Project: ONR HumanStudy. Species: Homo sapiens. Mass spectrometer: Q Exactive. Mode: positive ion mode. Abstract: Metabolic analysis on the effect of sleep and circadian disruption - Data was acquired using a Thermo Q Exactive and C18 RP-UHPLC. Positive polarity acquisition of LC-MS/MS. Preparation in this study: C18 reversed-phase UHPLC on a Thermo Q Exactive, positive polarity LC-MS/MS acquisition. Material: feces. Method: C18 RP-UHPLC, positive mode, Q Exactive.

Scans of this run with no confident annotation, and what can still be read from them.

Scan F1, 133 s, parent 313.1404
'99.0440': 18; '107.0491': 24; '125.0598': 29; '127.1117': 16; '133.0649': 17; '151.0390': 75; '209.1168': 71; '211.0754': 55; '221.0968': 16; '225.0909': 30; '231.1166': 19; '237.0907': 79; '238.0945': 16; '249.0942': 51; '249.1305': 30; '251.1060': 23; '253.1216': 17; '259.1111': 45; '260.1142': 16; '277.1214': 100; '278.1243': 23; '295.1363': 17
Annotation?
Ion C19H21O4+, likely [M+H]+ of C19H20O4; structure open.
Fragment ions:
  m/z 277.1214 C19H17O2+ (loss of 2 H2O)
  m/z 259.1111 C19H15O+ (loss of 3 H2O)
  m/z 253.1216 C17H17O2+ (loss of C2H4O2)
  m/z 251.1060 C17H15O2+ (loss of C2H6O2)
  m/z 237.0907 C16H13O2+ (loss of C3H8O2)
  m/z 231.1166 C18H15+ (loss of CH6O4)
  m/z 225.0909 C15H13O2+ (loss of C4H8O2)
  m/z 221.0968 C16H13O+ (loss of C3H8O3)
  m/z 211.0754 C14H11O2+
  m/z 209.1168 C12H17O3+
  m/z 151.0390 C8H7O3+
  m/z 133.0649 C9H9O+
  m/z 127.1117 C8H15O+
  m/z 125.0598 C7H9O2+
  m/z 107.0491 C7H7O+
  m/z 99.0440 C5H7O2+

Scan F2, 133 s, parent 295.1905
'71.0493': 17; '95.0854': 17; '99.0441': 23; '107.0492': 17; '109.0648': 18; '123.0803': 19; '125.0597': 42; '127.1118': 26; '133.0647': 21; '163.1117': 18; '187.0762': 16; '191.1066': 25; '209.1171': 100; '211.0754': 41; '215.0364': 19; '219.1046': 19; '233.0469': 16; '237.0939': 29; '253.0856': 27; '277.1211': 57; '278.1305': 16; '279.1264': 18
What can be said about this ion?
Tentative composition C17H27O4+.
Fragment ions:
  m/z 209.1171 C12H17O3+ (loss of C5H10O)
  m/z 191.1066 C12H15O2+
  m/z 163.1117 C11H15O+
  m/z 133.0647 C9H9O+
  m/z 127.1118 C8H15O+
  m/z 125.0597 C7H9O2+
  m/z 109.0648 C7H9O+
  m/z 107.0492 C7H7O+
  m/z 99.0441 C5H7O2+
  m/z 95.0854 C7H11+
  m/z 71.0493 C4H7O+

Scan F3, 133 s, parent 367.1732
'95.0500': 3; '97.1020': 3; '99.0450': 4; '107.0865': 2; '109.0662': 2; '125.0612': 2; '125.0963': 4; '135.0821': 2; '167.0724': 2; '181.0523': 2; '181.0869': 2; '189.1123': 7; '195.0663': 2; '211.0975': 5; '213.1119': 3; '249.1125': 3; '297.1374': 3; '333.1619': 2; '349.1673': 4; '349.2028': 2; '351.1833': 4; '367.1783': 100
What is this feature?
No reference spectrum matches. No formula scored well. Fragments with one fitting formula: 109.0662 C7H9O+, 107.0865 C8H11+, 99.0450 C5H7O2+, 97.1020 C7H13+, 95.0500 C6H7O+.

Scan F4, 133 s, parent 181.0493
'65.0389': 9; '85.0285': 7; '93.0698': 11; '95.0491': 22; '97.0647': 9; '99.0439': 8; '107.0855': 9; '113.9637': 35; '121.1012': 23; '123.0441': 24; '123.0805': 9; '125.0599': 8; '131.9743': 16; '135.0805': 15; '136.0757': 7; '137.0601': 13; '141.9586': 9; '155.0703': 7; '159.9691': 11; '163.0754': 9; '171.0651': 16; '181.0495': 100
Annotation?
The ion is C9H9O4+. May be an in-source fragment.

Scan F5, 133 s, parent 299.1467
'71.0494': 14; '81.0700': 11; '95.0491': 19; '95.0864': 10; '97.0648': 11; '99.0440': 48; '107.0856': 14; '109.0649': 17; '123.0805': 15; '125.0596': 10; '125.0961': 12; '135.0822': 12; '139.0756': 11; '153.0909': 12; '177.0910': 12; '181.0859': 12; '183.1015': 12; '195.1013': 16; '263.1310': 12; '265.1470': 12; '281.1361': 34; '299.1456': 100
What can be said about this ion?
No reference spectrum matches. Ranked ion formulas (unconfirmed): C15H23O6+ 0.82. The first would be C15H22O6 as [M+H]+. Under C15H23O6+: assigned ions: 281.1361 C15H21O5+, 195.1013 C11H15O3+, 183.1015 C10H15O3+, 181.0859 C10H13O3+, 177.0910 C11H13O2+, 153.0909 C9H13O2+, 139.0756 C8H11O2+, 125.0596 C7H9O2+, 109.0649 C7H9O+, 107.0856 C8H11+, 99.0440 C5H7O2+, 97.0648 C6H9O+, 95.0864 C7H11+, 95.0491 C6H7O+, 81.0700 C6H9+, 71.0494 C4H7O+. Losses from the precursor: H2O to 281.1361, C6H10O4 to 153.0909.

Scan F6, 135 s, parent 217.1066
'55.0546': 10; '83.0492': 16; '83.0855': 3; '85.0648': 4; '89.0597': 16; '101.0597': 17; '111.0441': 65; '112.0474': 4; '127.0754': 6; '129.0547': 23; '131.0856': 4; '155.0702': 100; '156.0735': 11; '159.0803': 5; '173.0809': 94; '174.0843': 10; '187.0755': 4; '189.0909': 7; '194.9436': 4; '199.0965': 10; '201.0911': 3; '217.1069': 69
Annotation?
Tentatively Lactone G (AA-DEG), O=C1CCCCC(=O)OCCOCCO1 (C10H16O5, [M+H]+).
Fragment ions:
  m/z 217.1069 C10H17O5+ precursor
  m/z 199.0965 C10H15O4+ (loss of H2O)
  m/z 173.0809 C8H13O4+ (loss of C2H4O)
  m/z 155.0702 C8H11O3+ (loss of C2H6O2)
  m/z 129.0547 C6H9O3+ (loss of C4H8O2)
  m/z 127.0754 C7H11O2+ (loss of C3H6O3)
  m/z 111.0441 C6H7O2+
  m/z 101.0597 C5H9O2+
  m/z 89.0597 C4H9O2+
  m/z 83.0492 C5H7O+
  m/z 55.0546 C4H7+
Possible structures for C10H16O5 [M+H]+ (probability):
  Lactone G (AA-DEG), O=C1CCCCC(=O)OCCOCCO1: 0.62
  something else: 0.38

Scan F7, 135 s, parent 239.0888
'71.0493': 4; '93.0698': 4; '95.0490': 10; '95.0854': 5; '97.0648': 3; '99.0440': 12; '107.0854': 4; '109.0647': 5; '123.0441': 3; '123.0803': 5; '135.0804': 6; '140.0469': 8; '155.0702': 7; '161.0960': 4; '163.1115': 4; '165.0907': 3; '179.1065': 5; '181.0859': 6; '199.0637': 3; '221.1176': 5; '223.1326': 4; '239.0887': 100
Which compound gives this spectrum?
Ion C10H16NaO5+, likely [M+Na]+ of C10H16O5; structure open.
Fragment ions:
  m/z 239.0887 C10H16NaO5+ precursor
  m/z 181.0859 C10H13O3+ (loss of H3NaO2)
  m/z 165.0907 C10H13O2+ (loss of H3NaO3)
  m/z 155.0702 C8H11O3+ (loss of C2H5NaO2)
  m/z 123.0441 C7H7O2+
  m/z 109.0647 C7H9O+
  m/z 107.0854 C8H11+
  m/z 99.0440 C5H7O2+
  m/z 97.0648 C6H9O+
  m/z 95.0854 C7H11+
  m/z 95.0490 C6H7O+
  m/z 93.0698 C7H9+
  m/z 71.0493 C4H7O+

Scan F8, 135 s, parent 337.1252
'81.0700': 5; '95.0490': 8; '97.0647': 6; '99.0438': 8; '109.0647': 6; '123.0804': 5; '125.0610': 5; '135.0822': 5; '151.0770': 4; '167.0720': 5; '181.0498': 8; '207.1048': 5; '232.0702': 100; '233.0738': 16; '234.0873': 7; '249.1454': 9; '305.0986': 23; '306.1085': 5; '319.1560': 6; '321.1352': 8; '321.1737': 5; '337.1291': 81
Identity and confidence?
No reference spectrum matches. No formula scored well. Losses from the precursor: CH4O to 305.0986. Fragments with one fitting formula: 81.0700 C6H9+.

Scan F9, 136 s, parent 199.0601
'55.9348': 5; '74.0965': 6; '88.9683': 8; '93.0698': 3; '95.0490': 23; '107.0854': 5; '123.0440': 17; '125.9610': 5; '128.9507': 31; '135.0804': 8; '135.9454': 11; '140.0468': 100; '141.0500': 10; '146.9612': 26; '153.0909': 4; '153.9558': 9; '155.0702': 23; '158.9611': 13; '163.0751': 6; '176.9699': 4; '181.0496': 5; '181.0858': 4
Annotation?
[M+H]+ of C9H10O5; a weak lead is Syringic acid, COc1cc(C(=O)O)cc(OC)c1O or something close to it.
Fragment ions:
  m/z 181.0496 C9H9O4+ (loss of H2O)
  m/z 155.0702 C8H11O3+ (loss of CO2)
  m/z 123.0440 C7H7O2+ (loss of C2H4O3)
  m/z 95.0490 C6H7O+
Possible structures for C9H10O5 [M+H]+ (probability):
  Syringic acid, COc1cc(C(=O)O)cc(OC)c1O: 0.13
  3-Hydroxy-4,5-dimethoxybenzoic acid, COc1cc(C(=O)O)cc(O)c1OC: 0.12
  something else: 0.75

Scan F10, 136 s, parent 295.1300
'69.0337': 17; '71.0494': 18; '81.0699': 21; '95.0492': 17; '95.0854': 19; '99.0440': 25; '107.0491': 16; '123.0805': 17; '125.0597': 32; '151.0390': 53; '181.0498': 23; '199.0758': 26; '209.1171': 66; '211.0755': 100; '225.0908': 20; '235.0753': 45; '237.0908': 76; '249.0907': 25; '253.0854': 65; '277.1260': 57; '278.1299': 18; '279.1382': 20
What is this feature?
Ion C19H19O3+, likely [M+H]+ of C19H18O3; structure open. This scan alone may not settle the call.
Fragment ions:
  m/z 253.0854 C16H13O3+ (loss of C3H6)
  m/z 249.0907 C17H13O2+ (loss of C2H6O)
  m/z 237.0908 C16H13O2+ (loss of C3H6O)
  m/z 235.0753 C16H11O2+ (loss of C3H8O)
  m/z 225.0908 C15H13O2+ (loss of C4H6O)
  m/z 211.0755 C14H11O2+ (loss of C5H8O)
  m/z 199.0758 C13H11O2+ (loss of C6H8O)
  m/z 151.0390 C8H7O3+
  m/z 125.0597 C7H9O2+
  m/z 107.0491 C7H7O+
  m/z 99.0440 C5H7O2+
  m/z 95.0854 C7H11+
  m/z 95.0492 C6H7O+
  m/z 81.0699 C6H9+
  m/z 71.0494 C4H7O+
  m/z 69.0337 C4H5O+
Possible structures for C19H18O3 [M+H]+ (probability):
  O=C1C=CCCc2ccc(O)c(c2)-c2cc(ccc2O)CC1: 0.11
  O=C1C=CCCCc2ccc(O)c(c2)-c2cc(ccc2O)C1: 0.06
  O=C1C=CCc2ccc(O)c(c2)-c2cc(ccc2O)CCC1: 0.03
  something else: 0.80

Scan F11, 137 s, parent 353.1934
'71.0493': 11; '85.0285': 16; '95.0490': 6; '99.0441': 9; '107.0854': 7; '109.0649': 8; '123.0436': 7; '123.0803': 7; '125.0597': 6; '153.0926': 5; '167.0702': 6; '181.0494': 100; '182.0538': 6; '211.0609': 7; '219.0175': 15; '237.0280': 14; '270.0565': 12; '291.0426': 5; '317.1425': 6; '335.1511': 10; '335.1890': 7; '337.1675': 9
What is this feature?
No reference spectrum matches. No formula scored well. Fragments with one fitting formula: 107.0854 C8H11+, 85.0285 C4H5O2+.

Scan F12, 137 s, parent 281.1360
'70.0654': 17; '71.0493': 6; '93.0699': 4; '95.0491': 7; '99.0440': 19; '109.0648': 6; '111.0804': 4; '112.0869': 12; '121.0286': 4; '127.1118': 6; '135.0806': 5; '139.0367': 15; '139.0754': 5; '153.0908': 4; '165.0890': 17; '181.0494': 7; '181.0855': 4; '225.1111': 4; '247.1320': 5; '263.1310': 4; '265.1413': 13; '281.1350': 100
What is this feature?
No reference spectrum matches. No formula scored well. Fragments with one fitting formula: 93.0699 C7H9+, 70.0654 C4H8N+. Often a marker: 70.0654 (proline immonium); isomers are possible.

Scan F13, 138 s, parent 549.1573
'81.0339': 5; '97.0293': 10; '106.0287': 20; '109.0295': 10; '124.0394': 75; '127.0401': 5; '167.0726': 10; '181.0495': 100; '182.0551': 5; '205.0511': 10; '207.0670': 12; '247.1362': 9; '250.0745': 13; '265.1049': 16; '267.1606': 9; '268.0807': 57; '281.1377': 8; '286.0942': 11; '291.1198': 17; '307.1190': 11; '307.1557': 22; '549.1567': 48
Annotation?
Ion C24H30NaO13+, likely [M+Na]+ of C24H30O13; structure open. This ion alone may not settle the call.
Fragment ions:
  m/z 549.1567 C24H30NaO13+ precursor
  m/z 307.1557 C17H23O5+
  m/z 307.1190 C16H19O6+
  m/z 291.1198 C14H20NaO5+
  m/z 267.1606 C15H23O4+
  m/z 207.0670 C11H11O4+
  m/z 205.0511 C11H9O4+
  m/z 181.0495 C9H9O4+
  m/z 127.0401 C6H7O3+
  m/z 109.0295 C6H5O2+
  m/z 97.0293 C5H5O2+
  m/z 81.0339 C5H5O+

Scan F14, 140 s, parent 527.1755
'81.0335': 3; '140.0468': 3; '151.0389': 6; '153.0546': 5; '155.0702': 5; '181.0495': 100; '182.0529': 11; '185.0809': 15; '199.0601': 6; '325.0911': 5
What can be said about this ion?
[M+H]+ of C24H30O13; a weak lead is COc1cc(C(=O)OCC2OC(Oc3cc(OC)c(OC)c(OC)c3)C(O)C(O)C2O)cc(OC)c1O or something close to it.
Fragment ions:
  m/z 325.0911 C15H17O8+
  m/z 199.0601 C9H11O5+
  m/z 185.0809 C9H13O4+
  m/z 181.0495 C9H9O4+
  m/z 155.0702 C8H11O3+
  m/z 153.0546 C8H9O3+
  m/z 151.0389 C8H7O3+
Possible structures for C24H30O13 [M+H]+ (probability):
  COc1cc(C(=O)OCC2OC(Oc3cc(OC)c(OC)c(OC)c3)C(O)C(O)C2O)cc(OC)c1O: 0.12
  COc1cc(OC)c(OC2OC(COC(=O)c3cc(OC)c(O)c(OC)c3)C(O)C(O)C2O)c(OC)c1 (in silico): 0.04
  something else: 0.84

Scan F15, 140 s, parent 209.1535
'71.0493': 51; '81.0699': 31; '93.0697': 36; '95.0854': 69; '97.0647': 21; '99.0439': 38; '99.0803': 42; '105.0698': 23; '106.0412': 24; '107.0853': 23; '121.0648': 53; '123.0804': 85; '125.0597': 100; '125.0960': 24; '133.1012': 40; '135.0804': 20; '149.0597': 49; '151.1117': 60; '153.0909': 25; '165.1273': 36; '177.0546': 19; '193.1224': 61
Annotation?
Ion C13H21O2+, likely [M+H]+ of C13H20O2; structure open.
Fragment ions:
  m/z 193.1224 C12H17O2+ (loss of CH4)
  m/z 165.1273 C11H17O+ (loss of C2H4O)
  m/z 153.0909 C9H13O2+ (loss of C4H8)
  m/z 151.1117 C10H15O+ (loss of C3H6O)
  m/z 133.1012 C10H13+ (loss of C3H8O2)
  m/z 125.0597 C7H9O2+ (loss of C6H12)
  m/z 121.0648 C8H9O+ (loss of C5H12O)
  m/z 107.0853 C8H11+
  m/z 105.0698 C8H9+
  m/z 99.0803 C6H11O+
  m/z 99.0439 C5H7O2+
  m/z 97.0647 C6H9O+
  m/z 95.0854 C7H11+
  m/z 93.0697 C7H9+
  m/z 81.0699 C6H9+
  m/z 71.0493 C4H7O+
Possible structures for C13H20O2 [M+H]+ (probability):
  CC(=O)C=CC12OC1(C)CCCC2(C)C: 0.40
  something else: 0.60

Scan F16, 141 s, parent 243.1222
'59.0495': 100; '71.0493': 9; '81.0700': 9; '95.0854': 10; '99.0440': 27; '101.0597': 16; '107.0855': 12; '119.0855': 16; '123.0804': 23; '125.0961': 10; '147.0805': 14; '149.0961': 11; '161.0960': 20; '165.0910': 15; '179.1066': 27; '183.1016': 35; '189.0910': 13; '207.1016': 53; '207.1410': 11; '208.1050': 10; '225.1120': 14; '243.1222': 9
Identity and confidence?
Ion C12H19O5+, likely [M+H]+ of C12H18O5; structure open.
Fragment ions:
  m/z 243.1222 C12H19O5+ precursor
  m/z 225.1120 C12H17O4+ (loss of H2O)
  m/z 207.1016 C12H15O3+ (loss of 2 H2O)
  m/z 189.0910 C12H13O2+ (loss of 3 H2O)
  m/z 183.1016 C10H15O3+ (loss of C2H4O2)
  m/z 179.1066 C11H15O2+ (loss of CH2O2 + H2O)
  m/z 165.0910 C10H13O2+ (loss of C2H6O3)
  m/z 161.0960 C11H13O+ (loss of CH6O4)
  m/z 147.0805 C10H11O+ (loss of C2H8O4)
  m/z 119.0855 C9H11+
  m/z 107.0855 C8H11+
  m/z 101.0597 C5H9O2+
  m/z 99.0440 C5H7O2+
  m/z 95.0854 C7H11+
  m/z 81.0700 C6H9+
  m/z 71.0493 C4H7O+
  m/z 59.0495 C3H7O+

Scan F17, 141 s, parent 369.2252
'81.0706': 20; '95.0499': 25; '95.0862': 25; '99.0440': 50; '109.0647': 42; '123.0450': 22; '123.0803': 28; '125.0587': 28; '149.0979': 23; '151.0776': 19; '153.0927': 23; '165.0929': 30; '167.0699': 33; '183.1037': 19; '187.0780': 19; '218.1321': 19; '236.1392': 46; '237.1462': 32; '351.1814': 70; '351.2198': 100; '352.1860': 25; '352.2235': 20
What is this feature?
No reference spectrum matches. No formula scored well. Fragments with one fitting formula: 123.0450 C7H7O2+, 95.0862 C7H11+, 95.0499 C6H7O+, 81.0706 C6H9+.

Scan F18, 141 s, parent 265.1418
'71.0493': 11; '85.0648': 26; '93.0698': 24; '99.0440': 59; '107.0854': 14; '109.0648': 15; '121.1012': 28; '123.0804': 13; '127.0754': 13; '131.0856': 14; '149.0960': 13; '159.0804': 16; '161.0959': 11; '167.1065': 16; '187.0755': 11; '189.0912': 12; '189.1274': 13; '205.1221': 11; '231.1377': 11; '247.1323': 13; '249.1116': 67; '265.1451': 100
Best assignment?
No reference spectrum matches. Ranked ion formulas (unconfirmed): C15H21O4+ 0.84. Under C15H21O4+: fragment formulas: 249.1116 C14H17O4+, 247.1323 C15H19O3+, 205.1221 C13H17O2+, 189.1274 C13H17O+, 189.0912 C12H13O2+, 187.0755 C12H11O2+, 167.1065 C10H15O2+, 161.0959 C11H13O+, 159.0804 C11H11O+, 131.0856 C10H11+, 127.0754 C7H11O2+, 109.0648 C7H9O+, 107.0854 C8H11+, 99.0440 C5H7O2+, 93.0698 C7H9+, 85.0648 C5H9O+, 71.0493 C4H7O+. Losses from the precursor: H2O to 247.1323, C2H4O2 to 205.1221.

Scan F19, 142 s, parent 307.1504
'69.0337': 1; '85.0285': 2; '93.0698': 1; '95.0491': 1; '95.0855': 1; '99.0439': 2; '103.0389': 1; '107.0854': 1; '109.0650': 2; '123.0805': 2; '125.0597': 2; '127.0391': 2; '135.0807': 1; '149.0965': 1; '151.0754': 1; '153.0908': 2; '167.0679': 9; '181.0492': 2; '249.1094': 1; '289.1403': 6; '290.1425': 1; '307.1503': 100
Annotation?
Ion C15H24NaO5+, likely [M+Na]+ of C15H24O5; structure open.
Fragment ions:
  m/z 307.1503 C15H24NaO5+ precursor
  m/z 289.1403 C15H22NaO4+ (loss of H2O)
  m/z 249.1094 C12H18NaO4+ (loss of C3H6O)
  m/z 181.0492 C9H9O4+
  m/z 167.0679 C7H12NaO3+
  m/z 153.0908 C9H13O2+
  m/z 151.0754 C9H11O2+
  m/z 127.0391 C6H7O3+
  m/z 125.0597 C7H9O2+
  m/z 109.0650 C7H9O+
  m/z 107.0854 C8H11+
  m/z 103.0389 C4H7O3+
  m/z 99.0439 C5H7O2+
  m/z 95.0855 C7H11+
  m/z 95.0491 C6H7O+
  m/z 93.0698 C7H9+
  m/z 85.0285 C4H5O2+
  m/z 69.0337 C4H5O+

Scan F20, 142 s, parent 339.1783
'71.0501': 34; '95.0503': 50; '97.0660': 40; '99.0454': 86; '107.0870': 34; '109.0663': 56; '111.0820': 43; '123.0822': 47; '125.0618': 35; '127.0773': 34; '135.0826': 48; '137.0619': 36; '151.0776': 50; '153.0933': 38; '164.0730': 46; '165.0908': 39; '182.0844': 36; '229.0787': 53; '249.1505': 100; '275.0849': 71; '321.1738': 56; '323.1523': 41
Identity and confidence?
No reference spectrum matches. No formula scored well. Fragments with one fitting formula: 99.0454 C5H7O2+, 97.0660 C6H9O+, 95.0503 C6H7O+, 71.0501 C4H7O+.

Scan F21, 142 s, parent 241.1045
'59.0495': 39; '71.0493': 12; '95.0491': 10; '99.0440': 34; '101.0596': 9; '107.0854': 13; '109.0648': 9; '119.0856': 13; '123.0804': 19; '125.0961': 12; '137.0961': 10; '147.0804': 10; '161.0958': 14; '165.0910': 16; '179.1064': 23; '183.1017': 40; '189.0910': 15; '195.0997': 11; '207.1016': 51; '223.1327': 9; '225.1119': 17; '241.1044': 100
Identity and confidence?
Tentative composition C10H18NaO5+.
Fragment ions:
  m/z 241.1044 C10H18NaO5+ precursor
  m/z 195.0997 C9H16NaO3+ (loss of CH2O2)
  m/z 183.1017 C10H15O3+ (loss of H3NaO2)
  m/z 165.0910 C10H13O2+ (loss of H5NaO3)
  m/z 147.0804 C10H11O+ (loss of H7NaO4)
  m/z 137.0961 C9H13O+
  m/z 119.0856 C9H11+
  m/z 109.0648 C7H9O+
  m/z 107.0854 C8H11+
  m/z 101.0596 C5H9O2+
  m/z 99.0440 C5H7O2+
  m/z 95.0491 C6H7O+
  m/z 71.0493 C4H7O+
  m/z 59.0495 C3H7O+

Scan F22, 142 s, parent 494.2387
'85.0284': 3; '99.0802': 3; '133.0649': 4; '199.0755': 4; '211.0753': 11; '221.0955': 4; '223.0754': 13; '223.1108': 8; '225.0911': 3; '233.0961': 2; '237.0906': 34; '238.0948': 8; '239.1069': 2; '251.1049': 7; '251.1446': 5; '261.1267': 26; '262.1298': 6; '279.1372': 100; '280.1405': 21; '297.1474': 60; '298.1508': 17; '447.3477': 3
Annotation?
The ion is C25H36NO9+.
Fragment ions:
  m/z 297.1474 C19H21O3+
  m/z 261.1267 C19H17O+
  m/z 251.1446 C18H19O+
  m/z 251.1049 C17H15O2+
  m/z 237.0906 C16H13O2+
  m/z 223.1108 C16H15O+
  m/z 223.0754 C15H11O2+
  m/z 211.0753 C14H11O2+
  m/z 133.0649 C9H9O+
